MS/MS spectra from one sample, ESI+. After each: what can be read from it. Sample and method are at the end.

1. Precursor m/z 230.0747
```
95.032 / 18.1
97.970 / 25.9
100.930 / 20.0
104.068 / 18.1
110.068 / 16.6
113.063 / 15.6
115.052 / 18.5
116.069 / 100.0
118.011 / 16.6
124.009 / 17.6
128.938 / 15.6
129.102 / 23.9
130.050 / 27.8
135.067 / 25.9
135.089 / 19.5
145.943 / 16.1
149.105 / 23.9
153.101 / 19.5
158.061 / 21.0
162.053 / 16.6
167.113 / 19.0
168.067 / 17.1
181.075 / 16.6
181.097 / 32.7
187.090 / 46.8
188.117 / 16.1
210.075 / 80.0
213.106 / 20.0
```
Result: Low-mass fragments fit 116.069 C5H10NO2+, 104.068 C4H10NO2+. Observed at 1.7 min.

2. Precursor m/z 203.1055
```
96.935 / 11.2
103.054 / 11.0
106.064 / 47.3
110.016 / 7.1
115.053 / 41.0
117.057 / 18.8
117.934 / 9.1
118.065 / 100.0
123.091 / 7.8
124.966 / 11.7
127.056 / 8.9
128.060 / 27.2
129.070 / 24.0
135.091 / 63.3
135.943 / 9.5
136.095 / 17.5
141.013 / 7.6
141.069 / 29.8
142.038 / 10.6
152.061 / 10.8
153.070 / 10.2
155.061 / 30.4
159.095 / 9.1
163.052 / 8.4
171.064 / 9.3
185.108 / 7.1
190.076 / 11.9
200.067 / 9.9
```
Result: Best ion formula, uncertain: C13H15O2+. Some main peaks are unassigned, so the spectrum may be mixed. Observed at 5.2 min.

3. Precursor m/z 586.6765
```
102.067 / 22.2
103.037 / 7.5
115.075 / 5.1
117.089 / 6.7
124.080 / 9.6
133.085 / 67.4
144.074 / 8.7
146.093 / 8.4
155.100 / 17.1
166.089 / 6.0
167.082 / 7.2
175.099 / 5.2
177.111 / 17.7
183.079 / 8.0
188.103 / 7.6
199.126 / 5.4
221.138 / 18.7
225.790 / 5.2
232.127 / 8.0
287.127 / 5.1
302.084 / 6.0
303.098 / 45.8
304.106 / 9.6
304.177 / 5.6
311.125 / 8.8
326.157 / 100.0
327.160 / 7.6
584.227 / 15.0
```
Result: Low-mass fragments fit 144.074 C5H10N3O2+, 103.037 C4H7O3+. Observed at 6.8 min.

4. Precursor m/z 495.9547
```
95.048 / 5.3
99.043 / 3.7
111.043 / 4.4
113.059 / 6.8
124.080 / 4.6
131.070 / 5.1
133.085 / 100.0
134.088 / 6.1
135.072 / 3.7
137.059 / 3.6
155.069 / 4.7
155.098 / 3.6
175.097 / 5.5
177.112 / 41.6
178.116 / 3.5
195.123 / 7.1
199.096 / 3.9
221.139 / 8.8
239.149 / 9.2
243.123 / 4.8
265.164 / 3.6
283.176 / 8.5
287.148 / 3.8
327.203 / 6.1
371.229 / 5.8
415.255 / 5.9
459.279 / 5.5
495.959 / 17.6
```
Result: No confident match or formula. Observed at 6.1 min.

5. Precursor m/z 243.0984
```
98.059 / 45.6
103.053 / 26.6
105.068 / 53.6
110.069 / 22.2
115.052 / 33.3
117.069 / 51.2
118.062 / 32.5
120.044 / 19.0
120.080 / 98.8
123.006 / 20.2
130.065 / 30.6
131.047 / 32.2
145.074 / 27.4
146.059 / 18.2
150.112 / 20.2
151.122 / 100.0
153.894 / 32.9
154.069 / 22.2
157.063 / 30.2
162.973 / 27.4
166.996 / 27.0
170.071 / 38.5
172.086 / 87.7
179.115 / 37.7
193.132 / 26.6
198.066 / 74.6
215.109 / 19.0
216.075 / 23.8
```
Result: Formula candidates: C10H16ClN4O+ (79% of fragment height). Observed at 5.3 min.

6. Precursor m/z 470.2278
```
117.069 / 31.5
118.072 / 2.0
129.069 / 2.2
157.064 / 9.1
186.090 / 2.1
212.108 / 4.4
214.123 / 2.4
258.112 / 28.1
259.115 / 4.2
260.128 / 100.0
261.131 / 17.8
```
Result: Best ion formula, uncertain: C25H32N3O6+. Observed at 8.7 min.
Annotated peaks: 117.069: C9H9+; 157.064: C11H9O+; 212.108: C14H14NO+; 258.112: C15H16NO3+; 260.128: C15H18NO3+

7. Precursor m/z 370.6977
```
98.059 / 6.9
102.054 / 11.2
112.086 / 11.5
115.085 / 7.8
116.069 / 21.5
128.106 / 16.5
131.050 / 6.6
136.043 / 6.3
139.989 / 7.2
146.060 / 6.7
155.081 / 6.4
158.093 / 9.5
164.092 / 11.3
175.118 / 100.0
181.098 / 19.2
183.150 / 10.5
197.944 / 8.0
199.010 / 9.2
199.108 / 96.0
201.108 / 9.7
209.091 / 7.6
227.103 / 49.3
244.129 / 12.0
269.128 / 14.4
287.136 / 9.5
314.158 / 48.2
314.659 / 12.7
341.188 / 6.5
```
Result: Low-mass fragments fit 116.069 C5H10NO2+, 115.085 C5H11N2O+, 102.054 C4H8NO2+. Observed at 3.3 min.

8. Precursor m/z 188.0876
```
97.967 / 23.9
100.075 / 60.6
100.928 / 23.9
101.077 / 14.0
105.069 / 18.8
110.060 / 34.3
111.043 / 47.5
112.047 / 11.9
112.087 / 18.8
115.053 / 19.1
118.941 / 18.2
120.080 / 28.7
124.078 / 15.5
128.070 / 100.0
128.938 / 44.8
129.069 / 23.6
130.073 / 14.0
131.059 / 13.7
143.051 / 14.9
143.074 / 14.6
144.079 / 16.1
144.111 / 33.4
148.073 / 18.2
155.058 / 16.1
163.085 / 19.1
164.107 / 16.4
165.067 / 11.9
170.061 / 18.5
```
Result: No confident match or formula. Observed at 4.9 min.

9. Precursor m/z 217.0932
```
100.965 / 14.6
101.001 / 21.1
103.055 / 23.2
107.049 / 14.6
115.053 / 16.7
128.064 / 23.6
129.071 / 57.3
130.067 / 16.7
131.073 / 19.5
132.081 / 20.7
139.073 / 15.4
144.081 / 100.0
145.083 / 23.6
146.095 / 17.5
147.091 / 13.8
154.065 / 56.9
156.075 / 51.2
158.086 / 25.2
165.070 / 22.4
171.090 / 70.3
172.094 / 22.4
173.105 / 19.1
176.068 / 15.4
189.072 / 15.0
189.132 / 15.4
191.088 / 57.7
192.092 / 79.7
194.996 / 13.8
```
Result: Mass differences fit CO2 to 173.105. Observed at 1.6 min.

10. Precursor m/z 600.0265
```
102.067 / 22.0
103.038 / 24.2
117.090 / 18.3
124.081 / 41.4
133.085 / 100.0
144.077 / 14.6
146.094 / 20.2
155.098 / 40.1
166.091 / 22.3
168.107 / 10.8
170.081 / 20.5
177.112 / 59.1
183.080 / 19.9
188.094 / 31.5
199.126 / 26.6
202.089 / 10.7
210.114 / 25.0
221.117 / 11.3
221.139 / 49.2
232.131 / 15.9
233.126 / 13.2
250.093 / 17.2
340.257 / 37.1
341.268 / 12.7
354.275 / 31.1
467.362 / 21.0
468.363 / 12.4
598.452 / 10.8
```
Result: Low-mass fragments fit 103.038 C4H7O3+. Observed at 6.8 min.

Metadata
Organism or sample type: Photorhabdus or Xenorhabdus
Mass spectrometer: impact
Preparation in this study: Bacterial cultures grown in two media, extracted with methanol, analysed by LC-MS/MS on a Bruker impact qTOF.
Method: Bruker impact qTOF LC-MS/MS
Material: bacterial culture extract
Extract: methanol
Dataset: PhotoXeno Thai screen
